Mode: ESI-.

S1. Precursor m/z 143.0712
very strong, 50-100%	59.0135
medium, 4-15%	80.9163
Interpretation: Likely formula C7H12O3 ([M-H]-, ion C7H11O3-). The spectrum may be mixed. Eluted at 13.2 min. Collision energy 35.

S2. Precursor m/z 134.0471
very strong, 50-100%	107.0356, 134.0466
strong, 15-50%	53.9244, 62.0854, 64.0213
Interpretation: Mass differences fit HCN to 107.0356. Composition C5H4N5-; not identified further. This scan alone may not settle the call. Eluted at 13.2 min. Collision energy 35.

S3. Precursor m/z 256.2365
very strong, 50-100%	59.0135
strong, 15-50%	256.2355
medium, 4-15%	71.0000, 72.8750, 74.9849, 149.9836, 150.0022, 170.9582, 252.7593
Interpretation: Composition C16H31O2-; not identified further. What was isolated is the M+1 isotope of that ion. Eluted at 13.2 min. Collision energy 35.

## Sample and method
Organism: Vibrio cholerae
Acquired on: Thermo Fusion Orbitrap
Sample metadata: material: bacterial cells; strain: N16961 background; method: hilic neg; genotype: wild type; sample source: Bacterial origin
Data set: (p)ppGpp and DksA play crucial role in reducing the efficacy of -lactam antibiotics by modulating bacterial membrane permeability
